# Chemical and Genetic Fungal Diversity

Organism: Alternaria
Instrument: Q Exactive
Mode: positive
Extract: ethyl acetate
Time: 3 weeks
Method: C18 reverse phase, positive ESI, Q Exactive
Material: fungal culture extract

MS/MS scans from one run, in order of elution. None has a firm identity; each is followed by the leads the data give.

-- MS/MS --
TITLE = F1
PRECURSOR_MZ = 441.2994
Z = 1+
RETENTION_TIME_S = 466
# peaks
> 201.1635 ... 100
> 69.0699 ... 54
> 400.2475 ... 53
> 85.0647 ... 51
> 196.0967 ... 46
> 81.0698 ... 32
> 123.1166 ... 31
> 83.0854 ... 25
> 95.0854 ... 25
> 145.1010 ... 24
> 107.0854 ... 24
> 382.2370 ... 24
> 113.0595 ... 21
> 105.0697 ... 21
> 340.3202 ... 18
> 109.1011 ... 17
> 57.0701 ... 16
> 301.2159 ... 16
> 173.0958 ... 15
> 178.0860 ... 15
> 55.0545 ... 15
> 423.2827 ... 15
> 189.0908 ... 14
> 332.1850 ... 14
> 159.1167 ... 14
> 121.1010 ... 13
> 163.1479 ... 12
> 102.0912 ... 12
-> Composition C28H41O4+; not identified further. A better scan would help confirm this. Estimated probability 0.98.
Assigned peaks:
m/z 301.2159 C20H29O2+
m/z 201.1635 C15H21+
m/z 189.0908 C12H13O2+
m/z 173.0958 C12H13O+
m/z 163.1479 C12H19+
m/z 159.1167 C12H15+
m/z 145.1010 C11H13+
m/z 123.1166 C9H15+
m/z 121.1010 C9H13+
m/z 113.0595 C6H9O2+
m/z 109.1011 C8H13+
m/z 107.0854 C8H11+
m/z 105.0697 C8H9+
m/z 95.0854 C7H11+
m/z 85.0647 C5H9O+
m/z 83.0854 C6H11+
m/z 81.0698 C6H9+
m/z 69.0699 C5H9+
m/z 57.0701 C4H9+
m/z 55.0545 C4H7+

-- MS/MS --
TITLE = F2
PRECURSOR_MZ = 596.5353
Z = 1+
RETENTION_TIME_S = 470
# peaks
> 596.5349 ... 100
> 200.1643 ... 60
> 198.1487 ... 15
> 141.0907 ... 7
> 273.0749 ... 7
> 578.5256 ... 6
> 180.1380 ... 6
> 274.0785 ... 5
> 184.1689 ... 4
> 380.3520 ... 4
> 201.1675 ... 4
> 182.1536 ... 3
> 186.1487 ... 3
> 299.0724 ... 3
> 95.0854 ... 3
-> Ranked ion formulas (unconfirmed): C35H70N3O4+ 0.23. Losses from the precursor: H2O to 578.5256. Small ions: 141.0907 C8H13O2+.

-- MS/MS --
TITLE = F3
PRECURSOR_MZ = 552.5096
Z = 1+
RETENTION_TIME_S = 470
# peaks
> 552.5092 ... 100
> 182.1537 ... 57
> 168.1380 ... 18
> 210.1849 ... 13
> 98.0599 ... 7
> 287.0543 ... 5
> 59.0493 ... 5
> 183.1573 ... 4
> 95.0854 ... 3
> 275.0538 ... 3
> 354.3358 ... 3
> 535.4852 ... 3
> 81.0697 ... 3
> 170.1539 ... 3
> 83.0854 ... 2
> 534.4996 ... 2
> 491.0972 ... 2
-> Ranked ion formulas (unconfirmed): C33H66N3O3+ 0.73. The first would be C33H65N3O3 as [M+H]+. Under C33H66N3O3+: assigned ions: 534.4996 C33H64N3O2+, 354.3358 C22H44NO2+, 210.1849 C13H24NO+, 182.1537 C11H20NO+, 170.1539 C10H20NO+, 168.1380 C10H18NO+, 98.0599 C5H8NO+, 95.0854 C7H11+, 83.0854 C6H11+, 81.0697 C6H9+, 59.0493 C3H7O+.

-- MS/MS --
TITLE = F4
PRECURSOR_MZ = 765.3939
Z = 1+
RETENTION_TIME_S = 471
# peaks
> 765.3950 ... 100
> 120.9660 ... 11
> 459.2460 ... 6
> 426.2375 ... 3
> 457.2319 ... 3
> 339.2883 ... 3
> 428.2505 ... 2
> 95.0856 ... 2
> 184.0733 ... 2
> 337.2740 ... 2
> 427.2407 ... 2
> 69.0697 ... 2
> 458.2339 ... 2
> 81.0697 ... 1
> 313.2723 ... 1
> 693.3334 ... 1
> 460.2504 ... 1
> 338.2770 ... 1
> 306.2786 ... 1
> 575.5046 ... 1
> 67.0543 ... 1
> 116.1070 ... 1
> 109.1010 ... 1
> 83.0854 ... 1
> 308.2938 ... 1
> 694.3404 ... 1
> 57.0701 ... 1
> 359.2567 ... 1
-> Small ions: 116.1070 C6H14NO+, 109.1010 C8H13+, 95.0856 C7H11+, 83.0854 C6H11+, 81.0697 C6H9+, 69.0697 C5H9+, 67.0543 C5H7+, 57.0701 C4H9+.

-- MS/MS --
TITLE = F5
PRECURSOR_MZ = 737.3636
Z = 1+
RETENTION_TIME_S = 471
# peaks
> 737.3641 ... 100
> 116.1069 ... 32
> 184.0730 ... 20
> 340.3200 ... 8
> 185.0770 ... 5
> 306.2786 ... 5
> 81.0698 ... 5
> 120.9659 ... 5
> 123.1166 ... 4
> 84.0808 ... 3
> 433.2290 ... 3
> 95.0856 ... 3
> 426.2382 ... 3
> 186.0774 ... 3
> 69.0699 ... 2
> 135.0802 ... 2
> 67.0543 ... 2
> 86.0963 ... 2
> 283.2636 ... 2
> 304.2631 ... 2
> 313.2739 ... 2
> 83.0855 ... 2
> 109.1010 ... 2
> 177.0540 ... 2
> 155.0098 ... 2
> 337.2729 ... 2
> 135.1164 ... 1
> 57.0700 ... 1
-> Ranked ion formulas (unconfirmed): C40H53N2O11+ 0.26. Small ions: 135.0802 C9H11O+, 123.1166 C9H15+, 116.1069 C6H14NO+, 109.1010 C8H13+, 95.0856 C7H11+, 86.0963 C5H12N+, 84.0808 C5H10N+, 83.0855 C6H11+, 81.0698 C6H9+, 69.0699 C5H9+, 67.0543 C5H7+.

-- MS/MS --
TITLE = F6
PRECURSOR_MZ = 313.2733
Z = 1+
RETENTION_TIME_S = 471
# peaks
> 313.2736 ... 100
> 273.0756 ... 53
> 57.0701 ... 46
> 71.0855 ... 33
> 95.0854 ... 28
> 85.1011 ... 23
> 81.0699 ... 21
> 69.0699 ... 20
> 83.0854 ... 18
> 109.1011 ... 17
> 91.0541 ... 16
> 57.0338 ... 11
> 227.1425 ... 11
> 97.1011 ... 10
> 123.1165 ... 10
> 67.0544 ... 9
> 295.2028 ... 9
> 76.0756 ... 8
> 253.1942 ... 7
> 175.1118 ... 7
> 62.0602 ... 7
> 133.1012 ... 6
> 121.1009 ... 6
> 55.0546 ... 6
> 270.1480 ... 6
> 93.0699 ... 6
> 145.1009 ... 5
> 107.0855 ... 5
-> Composition C19H37O3+; not identified further. Estimated probability 1.00.
Assigned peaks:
m/z 313.2736 C19H37O3+ (precursor)
m/z 145.1009 C11H13+
m/z 133.1012 C10H13+
m/z 123.1165 C9H15+
m/z 121.1009 C9H13+
m/z 109.1011 C8H13+
m/z 107.0855 C8H11+
m/z 97.1011 C7H13+
m/z 95.0854 C7H11+
m/z 93.0699 C7H9+
m/z 91.0541 C7H7+
m/z 85.1011 C6H13+
m/z 83.0854 C6H11+
m/z 81.0699 C6H9+
m/z 71.0855 C5H11+
m/z 69.0699 C5H9+
m/z 67.0544 C5H7+
m/z 57.0701 C4H9+
m/z 57.0338 C3H5O+
m/z 55.0546 C4H7+

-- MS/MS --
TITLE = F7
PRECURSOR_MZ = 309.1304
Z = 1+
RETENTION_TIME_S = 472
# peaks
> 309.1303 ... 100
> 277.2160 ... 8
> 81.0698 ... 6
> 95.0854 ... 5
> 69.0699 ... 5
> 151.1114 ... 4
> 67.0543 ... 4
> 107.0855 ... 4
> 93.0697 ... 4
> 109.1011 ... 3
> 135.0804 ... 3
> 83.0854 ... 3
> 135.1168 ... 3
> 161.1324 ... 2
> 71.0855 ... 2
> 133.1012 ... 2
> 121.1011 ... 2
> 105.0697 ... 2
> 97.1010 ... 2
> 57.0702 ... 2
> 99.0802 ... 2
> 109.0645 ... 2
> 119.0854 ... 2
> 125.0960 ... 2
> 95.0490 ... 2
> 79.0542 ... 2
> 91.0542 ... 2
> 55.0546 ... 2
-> Likely formula C14H22O6 ([M+Na]+, ion C14H22NaO6+). Estimated probability 0.72.
Assigned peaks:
m/z 309.1303 C14H22NaO6+ (precursor)
m/z 161.1324 C12H17+
m/z 151.1114 C10H15O+
m/z 135.1168 C10H15+
m/z 135.0804 C9H11O+
m/z 133.1012 C10H13+
m/z 125.0960 C8H13O+
m/z 121.1011 C9H13+
m/z 119.0854 C9H11+
m/z 109.1011 C8H13+
m/z 109.0645 C7H9O+
m/z 107.0855 C8H11+
m/z 105.0697 C8H9+
m/z 99.0802 C6H11O+
m/z 97.1010 C7H13+
m/z 95.0854 C7H11+
m/z 95.0490 C6H7O+
m/z 93.0697 C7H9+
m/z 91.0542 C7H7+
m/z 83.0854 C6H11+
m/z 81.0698 C6H9+
m/z 79.0542 C6H7+
m/z 71.0855 C5H11+
m/z 69.0699 C5H9+
m/z 67.0543 C5H7+
m/z 57.0702 C4H9+
m/z 55.0546 C4H7+

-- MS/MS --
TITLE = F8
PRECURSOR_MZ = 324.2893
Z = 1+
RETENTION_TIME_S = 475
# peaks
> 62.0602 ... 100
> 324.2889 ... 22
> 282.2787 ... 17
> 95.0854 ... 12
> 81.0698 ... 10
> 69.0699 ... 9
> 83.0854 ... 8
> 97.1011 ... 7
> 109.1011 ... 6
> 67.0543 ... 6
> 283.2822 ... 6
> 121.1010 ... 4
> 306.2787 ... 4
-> A weak lead: NAE 18:2, C20H37NO2, [M+H]+. Estimated probability 0.59.
Assigned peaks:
m/z 324.2889 C20H38NO2+ (precursor)
m/z 306.2787 C20H36NO+ (H2O lost)
m/z 282.2787 C18H36NO+ (C2H2O lost)
m/z 121.1010 C9H13+
m/z 109.1011 C8H13+
m/z 97.1011 C7H13+
m/z 95.0854 C7H11+
m/z 83.0854 C6H11+
m/z 81.0698 C6H9+
m/z 69.0699 C5H9+
m/z 67.0543 C5H7+
m/z 62.0602 C2H8NO+
